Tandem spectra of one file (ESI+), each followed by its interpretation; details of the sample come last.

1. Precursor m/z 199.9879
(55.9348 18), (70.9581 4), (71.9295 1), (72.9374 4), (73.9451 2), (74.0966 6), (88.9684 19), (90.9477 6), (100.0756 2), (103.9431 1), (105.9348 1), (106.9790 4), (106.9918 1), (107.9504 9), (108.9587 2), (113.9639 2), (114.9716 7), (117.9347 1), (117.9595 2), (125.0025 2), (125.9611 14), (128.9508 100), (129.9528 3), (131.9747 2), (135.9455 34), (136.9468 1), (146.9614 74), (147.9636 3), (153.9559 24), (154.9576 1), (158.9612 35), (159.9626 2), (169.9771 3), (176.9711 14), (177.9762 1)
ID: Reads as inorganic or metal-containing ion. RT 3.5 min.

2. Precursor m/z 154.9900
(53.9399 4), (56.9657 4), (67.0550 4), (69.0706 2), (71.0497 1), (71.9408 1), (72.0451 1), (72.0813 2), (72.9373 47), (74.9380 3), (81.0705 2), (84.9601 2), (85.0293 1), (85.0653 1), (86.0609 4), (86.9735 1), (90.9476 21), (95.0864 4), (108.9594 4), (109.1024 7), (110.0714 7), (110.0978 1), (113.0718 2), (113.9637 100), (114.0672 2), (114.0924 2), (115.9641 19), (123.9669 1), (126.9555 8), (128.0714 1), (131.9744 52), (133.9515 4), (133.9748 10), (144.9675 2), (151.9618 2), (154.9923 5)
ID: Reads as inorganic or metal-containing ion. This scan alone may not settle the call. RT 3.5 min.

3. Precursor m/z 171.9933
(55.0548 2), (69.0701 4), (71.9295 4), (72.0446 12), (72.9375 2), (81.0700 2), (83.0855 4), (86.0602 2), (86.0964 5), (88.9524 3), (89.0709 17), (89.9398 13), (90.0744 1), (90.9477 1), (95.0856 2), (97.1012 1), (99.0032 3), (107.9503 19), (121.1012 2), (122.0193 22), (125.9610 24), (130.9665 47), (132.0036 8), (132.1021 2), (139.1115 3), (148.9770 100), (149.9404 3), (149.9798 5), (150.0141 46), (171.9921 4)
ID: Reads as inorganic or metal-containing ion. RT 3.5 min.

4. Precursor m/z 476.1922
(67.0549 6) <C5H7+>, (69.0707 23) <C5H9+>, (81.0704 8) <C6H9+>, (84.0812 9) <C5H10N+>, (86.0972 22) <C5H12N+>, (111.9135 5), (112.0757 100) <C6H10NO+>, (113.0798 8), (123.1177 6) <C9H15+>, (133.0662 21), (149.0135 7), (164.1087 21), (169.0668 20), (187.0778 25), (197.0618 9), (215.0703 67) <C13H11O3+>, (216.0761 7), (300.1586 60) <C18H22NO3+>, (301.1660 8) <C15H25O6+>, (316.3839 6)
ID: Likely formula C24H29NO9 ([M+H]+, ion C24H30NO9+). RT 3.5 min.

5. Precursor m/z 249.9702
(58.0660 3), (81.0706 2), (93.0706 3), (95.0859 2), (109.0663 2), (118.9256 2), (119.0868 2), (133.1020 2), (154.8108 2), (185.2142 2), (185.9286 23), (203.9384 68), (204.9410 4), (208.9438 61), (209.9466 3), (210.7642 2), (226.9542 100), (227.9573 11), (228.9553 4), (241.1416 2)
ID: Reads as inorganic or metal-containing ion. RT 3.6 min.

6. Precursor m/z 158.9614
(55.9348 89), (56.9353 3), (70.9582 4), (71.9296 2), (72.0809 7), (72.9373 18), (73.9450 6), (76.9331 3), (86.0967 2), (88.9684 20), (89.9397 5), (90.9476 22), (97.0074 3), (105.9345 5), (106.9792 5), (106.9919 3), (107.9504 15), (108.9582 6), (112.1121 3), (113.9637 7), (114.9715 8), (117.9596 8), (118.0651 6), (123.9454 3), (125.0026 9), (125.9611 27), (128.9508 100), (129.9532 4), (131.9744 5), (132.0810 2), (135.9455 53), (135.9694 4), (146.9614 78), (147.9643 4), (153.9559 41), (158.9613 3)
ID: Reads as inorganic or metal-containing ion. RT 3.6 min.

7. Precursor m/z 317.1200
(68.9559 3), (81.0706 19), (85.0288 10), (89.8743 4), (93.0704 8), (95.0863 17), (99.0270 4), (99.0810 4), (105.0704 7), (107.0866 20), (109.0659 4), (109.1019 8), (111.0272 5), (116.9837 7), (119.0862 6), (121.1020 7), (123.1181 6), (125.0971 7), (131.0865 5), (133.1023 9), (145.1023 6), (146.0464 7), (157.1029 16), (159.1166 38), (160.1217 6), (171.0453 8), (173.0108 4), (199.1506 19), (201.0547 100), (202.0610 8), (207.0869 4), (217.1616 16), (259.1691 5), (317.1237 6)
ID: Fragments with one fitting formula: 159.1166 C12H15+, 121.1020 C9H13+, 119.0862 C9H11+, 109.1019 C8H13+, 105.0704 C8H9+, 95.0863 C7H11+, 93.0704 C7H9+, 85.0288 C4H5O2+, 81.0706 C6H9+. Formula: undetermined. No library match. RT 3.6 min.

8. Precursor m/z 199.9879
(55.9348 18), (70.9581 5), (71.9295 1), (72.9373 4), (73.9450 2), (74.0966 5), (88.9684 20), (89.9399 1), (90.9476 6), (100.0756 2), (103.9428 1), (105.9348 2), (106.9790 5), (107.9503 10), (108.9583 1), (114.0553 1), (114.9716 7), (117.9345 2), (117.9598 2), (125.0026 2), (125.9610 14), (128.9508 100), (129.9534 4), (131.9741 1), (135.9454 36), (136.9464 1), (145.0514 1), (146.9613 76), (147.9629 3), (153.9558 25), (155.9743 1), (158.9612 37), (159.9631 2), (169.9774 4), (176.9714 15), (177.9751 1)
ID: Reads as inorganic or metal-containing ion. RT 3.7 min.

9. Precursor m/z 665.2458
(79.9991 3), (85.0290 4) <C4H5O2+>, (101.0243 17), (136.0760 4), (137.1018 3), (152.9262 5), (161.0718 4), (162.0557 9), (184.0752 8), (187.0888 7), (188.0708 65), (189.0767 6), (205.0999 23), (215.0836 7), (229.1019 4), (232.0875 18) <C17H12O+•>, (233.0914 46), (269.0955 17) <C20H13O+>, (287.1407 4), (291.1011 13) <C19H15O3+>, (315.1010 95) <C21H15O3+>, (315.1381 100) <C22H19O2+>, (316.1041 21), (316.1422 27), (318.8965 4), (333.1073 26), (334.1157 6), (443.1512 4) <C18H28NaO11+>, (596.3793 4)
ID: Ion formula probably C30H42NaO15+. Another ion of the same compound would help confirm this. RT 3.7 min.

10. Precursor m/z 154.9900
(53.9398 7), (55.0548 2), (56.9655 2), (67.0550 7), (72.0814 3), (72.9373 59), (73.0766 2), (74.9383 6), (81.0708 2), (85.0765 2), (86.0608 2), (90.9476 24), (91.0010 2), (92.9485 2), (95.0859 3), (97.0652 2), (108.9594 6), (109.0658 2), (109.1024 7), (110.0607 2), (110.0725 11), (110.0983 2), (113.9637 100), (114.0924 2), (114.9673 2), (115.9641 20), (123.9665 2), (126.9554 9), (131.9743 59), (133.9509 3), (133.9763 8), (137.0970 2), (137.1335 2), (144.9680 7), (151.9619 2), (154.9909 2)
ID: Reads as inorganic or metal-containing ion. RT 3.7 min.

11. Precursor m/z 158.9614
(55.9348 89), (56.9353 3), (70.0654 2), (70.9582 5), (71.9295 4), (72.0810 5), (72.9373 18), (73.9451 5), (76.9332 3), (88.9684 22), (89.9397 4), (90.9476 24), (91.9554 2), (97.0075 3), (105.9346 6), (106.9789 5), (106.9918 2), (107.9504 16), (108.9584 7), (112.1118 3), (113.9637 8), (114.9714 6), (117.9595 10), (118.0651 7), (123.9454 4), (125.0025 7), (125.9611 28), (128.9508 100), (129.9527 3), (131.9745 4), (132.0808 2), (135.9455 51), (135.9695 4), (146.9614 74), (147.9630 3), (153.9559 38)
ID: Reads as inorganic or metal-containing ion. RT 3.8 min.

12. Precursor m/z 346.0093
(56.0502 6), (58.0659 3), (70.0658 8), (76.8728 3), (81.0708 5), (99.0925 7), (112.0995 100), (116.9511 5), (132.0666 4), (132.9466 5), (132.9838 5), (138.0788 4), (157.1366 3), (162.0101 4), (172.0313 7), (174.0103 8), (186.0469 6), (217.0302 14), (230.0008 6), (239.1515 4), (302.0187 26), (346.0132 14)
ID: Neutral losses: CO2 to 302.0187. Fragments with one fitting formula: 99.0925 C5H11N2+, 81.0708 C6H9+, 70.0658 C4H8N+, 56.0502 C3H6N+. Formula: undetermined. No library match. RT 3.8 min.

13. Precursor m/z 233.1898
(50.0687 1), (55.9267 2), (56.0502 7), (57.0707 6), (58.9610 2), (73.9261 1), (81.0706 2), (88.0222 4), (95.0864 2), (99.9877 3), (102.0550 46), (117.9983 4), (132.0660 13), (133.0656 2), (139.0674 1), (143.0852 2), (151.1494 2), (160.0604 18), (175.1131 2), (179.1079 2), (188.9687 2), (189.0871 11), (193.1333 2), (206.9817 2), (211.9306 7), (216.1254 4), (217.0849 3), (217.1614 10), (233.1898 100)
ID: Fragments with one fitting formula: 57.0707 C4H9+. Formula: undetermined. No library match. RT 3.8 min.

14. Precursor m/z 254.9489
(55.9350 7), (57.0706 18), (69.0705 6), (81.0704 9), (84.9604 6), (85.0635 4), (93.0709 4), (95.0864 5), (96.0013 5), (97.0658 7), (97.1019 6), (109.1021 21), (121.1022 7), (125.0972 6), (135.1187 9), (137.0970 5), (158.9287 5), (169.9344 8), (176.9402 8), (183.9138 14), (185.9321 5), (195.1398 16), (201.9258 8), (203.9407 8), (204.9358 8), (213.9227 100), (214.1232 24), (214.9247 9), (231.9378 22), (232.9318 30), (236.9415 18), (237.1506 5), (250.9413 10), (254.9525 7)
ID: Reads as inorganic or metal-containing ion. RT 3.8 min.

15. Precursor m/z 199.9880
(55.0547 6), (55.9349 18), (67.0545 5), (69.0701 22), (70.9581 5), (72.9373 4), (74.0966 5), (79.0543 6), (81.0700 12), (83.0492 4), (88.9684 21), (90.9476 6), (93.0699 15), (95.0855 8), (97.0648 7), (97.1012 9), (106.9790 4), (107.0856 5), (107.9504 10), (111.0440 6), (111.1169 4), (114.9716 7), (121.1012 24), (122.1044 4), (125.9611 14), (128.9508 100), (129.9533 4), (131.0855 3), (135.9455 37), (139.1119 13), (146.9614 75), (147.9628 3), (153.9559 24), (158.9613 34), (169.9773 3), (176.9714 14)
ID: Reads as inorganic or metal-containing ion. RT 3.9 min.

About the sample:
Sample origin: Homo sapiens
Mass spectrometer: Q Exactive
Preparation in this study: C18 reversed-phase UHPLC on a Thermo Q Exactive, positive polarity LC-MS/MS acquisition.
Method: C18 RP-UHPLC, positive mode, Q Exactive
Material: blood plasma
Data set: ONR HumanStudy
MassIVE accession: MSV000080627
